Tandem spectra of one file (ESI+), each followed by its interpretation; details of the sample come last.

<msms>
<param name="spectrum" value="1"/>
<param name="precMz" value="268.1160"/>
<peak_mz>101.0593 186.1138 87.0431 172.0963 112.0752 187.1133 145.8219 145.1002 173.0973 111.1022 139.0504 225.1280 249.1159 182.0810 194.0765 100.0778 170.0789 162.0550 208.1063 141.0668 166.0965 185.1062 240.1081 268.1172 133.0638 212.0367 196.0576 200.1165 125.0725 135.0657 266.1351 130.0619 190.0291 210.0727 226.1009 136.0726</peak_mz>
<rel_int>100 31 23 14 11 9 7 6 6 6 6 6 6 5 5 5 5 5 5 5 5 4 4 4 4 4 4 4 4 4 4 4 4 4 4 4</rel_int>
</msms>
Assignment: Small ions: 87.0431 C4H7O2+. Ranked ion formulas (unconfirmed): C13H18NO5+ (score 0.41, explains 63%); C11H17F3NO3+ (score 0.09, explains 78%). RT 9.7 min.

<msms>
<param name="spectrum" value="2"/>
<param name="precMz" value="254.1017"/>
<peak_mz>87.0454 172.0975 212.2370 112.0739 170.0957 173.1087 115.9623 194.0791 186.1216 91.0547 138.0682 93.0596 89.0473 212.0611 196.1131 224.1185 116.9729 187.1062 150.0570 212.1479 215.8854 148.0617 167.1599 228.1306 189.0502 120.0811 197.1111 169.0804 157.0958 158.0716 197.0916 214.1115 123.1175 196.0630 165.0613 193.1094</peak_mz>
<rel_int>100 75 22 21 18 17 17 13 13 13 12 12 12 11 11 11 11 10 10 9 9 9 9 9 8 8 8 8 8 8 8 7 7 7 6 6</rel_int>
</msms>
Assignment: Losses from the precursor: C2H4O2 to 194.0791. Small ions: 123.1175 C9H15+, 87.0454 C4H7O2+. Ranked ion formulas (unconfirmed): C12H16NO5+ (score 0.47, explains 48%). RT 8.9 min.

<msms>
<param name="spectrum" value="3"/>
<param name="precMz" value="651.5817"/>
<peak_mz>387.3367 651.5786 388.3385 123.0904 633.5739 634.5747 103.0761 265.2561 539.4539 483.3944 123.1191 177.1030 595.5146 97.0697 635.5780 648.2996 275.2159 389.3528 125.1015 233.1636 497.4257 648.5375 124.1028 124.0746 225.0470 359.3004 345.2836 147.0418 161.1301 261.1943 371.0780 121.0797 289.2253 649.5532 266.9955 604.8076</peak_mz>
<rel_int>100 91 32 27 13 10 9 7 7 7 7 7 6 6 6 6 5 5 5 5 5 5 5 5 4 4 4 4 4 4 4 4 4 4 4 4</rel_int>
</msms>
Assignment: Losses from the precursor: H2O to 633.5739. Ranked ion formulas (unconfirmed): C43H75N2O2+ (score 0.27, explains 78%). RT 9.8 min.

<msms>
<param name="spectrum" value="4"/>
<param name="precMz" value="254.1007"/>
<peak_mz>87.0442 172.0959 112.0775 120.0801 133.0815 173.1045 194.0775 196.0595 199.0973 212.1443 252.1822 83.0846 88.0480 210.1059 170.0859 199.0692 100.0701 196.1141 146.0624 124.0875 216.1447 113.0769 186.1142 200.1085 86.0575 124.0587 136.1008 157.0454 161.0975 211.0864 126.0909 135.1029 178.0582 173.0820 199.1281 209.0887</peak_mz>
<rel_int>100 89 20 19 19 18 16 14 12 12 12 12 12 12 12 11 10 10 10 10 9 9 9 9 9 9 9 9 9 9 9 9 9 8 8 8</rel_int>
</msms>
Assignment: Tentative composition C10H17NNaO5+. Another ion of the same compound would help confirm this. RT 10.0 min.
Annotated peaks: 199.0973: C10H15O4+ | 194.0775: C8H13NNaO3+ | 186.1142: C9H16NO3+ | 173.0820: C8H13O4+ | 135.1029: C6H15O3+ | 112.0775: C6H10NO+ | 87.0442: C4H7O2+ | 83.0846: C6H11+

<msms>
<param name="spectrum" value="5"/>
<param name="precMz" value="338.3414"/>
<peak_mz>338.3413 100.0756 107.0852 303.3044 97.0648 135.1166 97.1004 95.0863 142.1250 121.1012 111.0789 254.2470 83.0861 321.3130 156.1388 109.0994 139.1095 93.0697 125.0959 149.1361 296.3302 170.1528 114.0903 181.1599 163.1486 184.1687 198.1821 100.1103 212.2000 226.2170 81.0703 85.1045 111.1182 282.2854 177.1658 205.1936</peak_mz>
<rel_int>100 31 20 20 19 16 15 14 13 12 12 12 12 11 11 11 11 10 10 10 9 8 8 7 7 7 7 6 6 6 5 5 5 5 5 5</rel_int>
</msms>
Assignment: Ion C22H44NO+, likely [M+H]+ of C22H43NO; structure open. RT 9.5 min.
Annotated peaks: 338.3413: C22H44NO+ (precursor) | 321.3130: C22H41O+ | 303.3044: C22H39+ | 296.3302: C20H42N+ | 254.2470: C16H32NO+ | 226.2170: C14H28NO+ | 212.2000: C13H26NO+ | 184.1687: C11H22NO+ | 181.1599: C12H21O+ | 177.1658: C13H21+ | 170.1528: C10H20NO+ | 163.1486: C12H19+ | 156.1388: C9H18NO+ | 135.1166: C10H15+ | 125.0959: C8H13O+ | 121.1012: C9H13+ | 114.0903: C6H12NO+ | 111.1182: C8H15+ | 111.0789: C7H11O+ | 107.0852: C8H11+ | 100.1103: C6H14N+ | 100.0756: C5H10NO+ | 97.1004: C7H13+ | 97.0648: C6H9O+ | 95.0863: C7H11+ | 93.0697: C7H9+ | 83.0861: C6H11+ | 81.0703: C6H9+

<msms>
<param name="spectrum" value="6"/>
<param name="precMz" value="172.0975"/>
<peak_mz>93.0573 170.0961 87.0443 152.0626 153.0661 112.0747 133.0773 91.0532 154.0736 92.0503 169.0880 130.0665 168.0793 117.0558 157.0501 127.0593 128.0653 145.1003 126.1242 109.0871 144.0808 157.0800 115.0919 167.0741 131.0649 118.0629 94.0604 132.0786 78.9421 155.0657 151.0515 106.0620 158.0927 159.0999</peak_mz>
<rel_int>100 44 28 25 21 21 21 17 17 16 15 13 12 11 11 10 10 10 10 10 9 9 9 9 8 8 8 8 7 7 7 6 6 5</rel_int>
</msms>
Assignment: Tentative composition C8H14NO3+. Some main peaks are unassigned, so the spectrum may be mixed. RT 9.8 min.

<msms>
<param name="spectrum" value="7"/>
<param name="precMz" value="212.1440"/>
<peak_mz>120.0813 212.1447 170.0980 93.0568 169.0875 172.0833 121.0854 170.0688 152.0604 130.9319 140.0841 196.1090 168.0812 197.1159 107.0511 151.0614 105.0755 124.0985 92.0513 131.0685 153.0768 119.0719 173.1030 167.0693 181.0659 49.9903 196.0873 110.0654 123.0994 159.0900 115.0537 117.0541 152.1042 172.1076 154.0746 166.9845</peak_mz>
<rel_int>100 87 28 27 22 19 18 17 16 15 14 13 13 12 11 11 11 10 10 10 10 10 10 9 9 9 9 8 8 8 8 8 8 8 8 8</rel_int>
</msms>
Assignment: Ion C15H18N+, likely [M+H]+ of C15H17N; structure open. RT 9.9 min.
Annotated peaks: 212.1447: C15H18N+ (precursor) | 170.0980: C12H12N+ | 168.0812: C12H10N+ | 120.0813: C8H10N+ | 115.0537: C9H7+ | 92.0513: C6H6N+
Possible structures for C15H17N [M+H]+ (probability): N-phenyl-4-propan-2-ylaniline, CC(C)c1ccc(Nc2ccccc2)cc1 (0.20) | none of these (0.80)

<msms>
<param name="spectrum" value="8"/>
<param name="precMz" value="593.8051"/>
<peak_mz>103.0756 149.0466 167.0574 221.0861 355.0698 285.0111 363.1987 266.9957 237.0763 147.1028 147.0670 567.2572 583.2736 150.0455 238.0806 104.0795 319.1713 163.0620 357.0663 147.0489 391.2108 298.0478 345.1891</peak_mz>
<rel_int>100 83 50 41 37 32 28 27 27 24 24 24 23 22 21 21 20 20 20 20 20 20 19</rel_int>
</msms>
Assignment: Reads as siloxane background ion. This scan alone may not settle the call. RT 9.6 min.

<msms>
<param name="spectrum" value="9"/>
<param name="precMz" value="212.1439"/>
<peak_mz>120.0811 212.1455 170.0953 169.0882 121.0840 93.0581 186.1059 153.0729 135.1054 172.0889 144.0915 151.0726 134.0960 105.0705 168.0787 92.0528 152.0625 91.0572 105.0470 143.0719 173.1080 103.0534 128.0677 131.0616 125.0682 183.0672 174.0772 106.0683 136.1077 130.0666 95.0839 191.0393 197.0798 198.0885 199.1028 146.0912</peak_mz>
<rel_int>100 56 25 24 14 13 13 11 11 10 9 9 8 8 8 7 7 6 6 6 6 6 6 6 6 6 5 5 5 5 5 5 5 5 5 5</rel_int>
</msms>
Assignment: Ion C15H18N+, likely [M+H]+ of C15H17N; structure open. RT 9.9 min.
Annotated peaks: 212.1455: C15H18N+ (precursor) | 170.0953: C12H12N+ | 134.0960: C9H12N+ | 130.0666: C9H8N+ | 120.0811: C8H10N+ | 105.0705: C8H9+ | 103.0534: C8H7+ | 95.0839: C7H11+
Possible structures for C15H17N [M+H]+ (probability): N-phenyl-4-propan-2-ylaniline, CC(C)c1ccc(Nc2ccccc2)cc1 (0.19) | none of these (0.81)

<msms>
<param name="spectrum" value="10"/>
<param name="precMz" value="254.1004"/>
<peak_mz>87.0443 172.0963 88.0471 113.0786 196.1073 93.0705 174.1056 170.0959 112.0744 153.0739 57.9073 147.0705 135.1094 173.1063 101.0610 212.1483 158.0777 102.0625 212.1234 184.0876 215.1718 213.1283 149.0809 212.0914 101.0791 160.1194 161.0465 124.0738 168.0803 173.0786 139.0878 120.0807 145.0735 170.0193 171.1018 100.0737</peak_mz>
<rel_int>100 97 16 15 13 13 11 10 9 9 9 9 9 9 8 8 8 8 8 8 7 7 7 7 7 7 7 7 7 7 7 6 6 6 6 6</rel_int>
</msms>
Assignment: Tentative composition C10H17NNaO5+. RT 9.4 min.
Annotated peaks: 173.0786: C6H14NaO4+ | 171.1018: C9H15O3+ | 158.0777: C5H13NNaO3+ | 149.0809: C6H13O4+ | 124.0738: C5H11NNaO+ | 120.0807: C8H10N+ | 101.0610: C5H9O2+ | 93.0705: C7H9+ | 87.0443: C4H7O2+
Possible structures for C10H17NO5 [M+Na]+ (probability): 2-[acetyl(2-acetyloxyethyl)amino]ethyl acetate, CC(=O)OCCN(CCOC(C)=O)C(C)=O (0.45) | none of these (0.55)

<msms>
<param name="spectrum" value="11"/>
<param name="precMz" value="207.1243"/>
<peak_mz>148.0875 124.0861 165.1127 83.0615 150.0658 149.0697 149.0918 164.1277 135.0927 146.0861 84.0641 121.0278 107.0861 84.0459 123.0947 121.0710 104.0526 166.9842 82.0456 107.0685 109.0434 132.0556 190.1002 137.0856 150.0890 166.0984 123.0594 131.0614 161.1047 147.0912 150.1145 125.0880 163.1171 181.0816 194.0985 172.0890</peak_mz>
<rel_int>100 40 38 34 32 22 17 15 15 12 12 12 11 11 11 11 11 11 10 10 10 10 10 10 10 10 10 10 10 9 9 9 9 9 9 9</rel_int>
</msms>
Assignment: Tentative composition C10H15N4O+. RT 9.4 min.
Annotated peaks: 172.0890: C10H10N3+ | 166.0984: C8H12N3O+ | 165.1127: C8H13N4+ | 150.0658: C7H8N3O+ | 149.0697: C8H9N2O+ | 148.0875: C8H10N3+ | 135.0927: C8H11N2+ | 132.0556: C7H6N3+ | 131.0614: C8H7N2+ | 124.0861: C6H10N3+ | 107.0861: C8H11+ | 84.0459: C4H6NO+ | 83.0615: C4H7N2+

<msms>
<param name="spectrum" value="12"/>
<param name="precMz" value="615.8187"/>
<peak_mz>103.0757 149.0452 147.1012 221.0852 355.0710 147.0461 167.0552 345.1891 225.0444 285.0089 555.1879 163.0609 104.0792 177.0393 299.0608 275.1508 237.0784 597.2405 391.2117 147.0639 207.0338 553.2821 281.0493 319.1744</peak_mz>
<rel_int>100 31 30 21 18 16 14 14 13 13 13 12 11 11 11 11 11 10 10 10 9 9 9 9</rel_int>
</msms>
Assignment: Reads as siloxane background ion. This scan alone may not settle the call. RT 9.6 min.

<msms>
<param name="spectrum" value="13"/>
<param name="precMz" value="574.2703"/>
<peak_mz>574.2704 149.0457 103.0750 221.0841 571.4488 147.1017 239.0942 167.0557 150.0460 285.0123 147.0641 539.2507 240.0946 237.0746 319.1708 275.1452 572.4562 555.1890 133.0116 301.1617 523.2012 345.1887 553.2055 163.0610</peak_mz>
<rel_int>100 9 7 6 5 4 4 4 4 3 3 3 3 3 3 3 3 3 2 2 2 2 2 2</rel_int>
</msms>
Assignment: Reads as siloxane background ion. This scan alone may not settle the call. RT 9.7 min.

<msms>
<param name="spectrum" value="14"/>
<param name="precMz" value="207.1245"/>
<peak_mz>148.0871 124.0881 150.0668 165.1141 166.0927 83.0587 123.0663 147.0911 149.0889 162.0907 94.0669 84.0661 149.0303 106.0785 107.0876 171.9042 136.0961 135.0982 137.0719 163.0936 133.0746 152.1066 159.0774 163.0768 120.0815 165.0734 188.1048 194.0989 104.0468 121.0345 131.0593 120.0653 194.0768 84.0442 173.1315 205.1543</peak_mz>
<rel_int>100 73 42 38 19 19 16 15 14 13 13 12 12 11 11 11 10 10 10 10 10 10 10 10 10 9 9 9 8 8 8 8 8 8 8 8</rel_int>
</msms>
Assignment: Tentative composition C10H15N4O+. This scan alone may not settle the call. RT 9.9 min.
Annotated peaks: 165.1141: C8H13N4+ | 152.1066: C9H14NO+ | 150.0668: C7H8N3O+ | 148.0871: C8H10N3+ | 137.0719: C7H9N2O+ | 133.0746: C8H9N2+ | 131.0593: C8H7N2+ | 124.0881: C6H10N3+ | 123.0663: C5H7N4+ | 120.0815: C8H10N+ | 94.0669: C6H8N+ | 84.0442: C4H6NO+ | 83.0587: C4H7N2+

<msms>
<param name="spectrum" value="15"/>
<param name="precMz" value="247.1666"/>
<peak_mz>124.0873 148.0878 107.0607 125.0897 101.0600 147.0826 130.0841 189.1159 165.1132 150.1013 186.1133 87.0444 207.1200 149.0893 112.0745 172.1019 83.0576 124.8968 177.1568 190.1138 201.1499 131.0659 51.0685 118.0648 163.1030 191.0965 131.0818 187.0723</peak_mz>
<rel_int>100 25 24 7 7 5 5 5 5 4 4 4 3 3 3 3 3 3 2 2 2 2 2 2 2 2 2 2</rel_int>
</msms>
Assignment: Tentative composition C12H19N6+. RT 9.4 min.
Annotated peaks: 189.1159: C10H13N4+ | 165.1132: C8H13N4+ | 150.1013: C8H12N3+ | 148.0878: C8H10N3+ | 124.0873: C6H10N3+ | 107.0607: C6H7N2+

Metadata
Acquired on: maXis
Method: C18 reversed phase, positive mode, LC-MS/MS, maXis Impact
Run type: blank
Dataset: Swab background analysis of catchall buccal swabs
Repository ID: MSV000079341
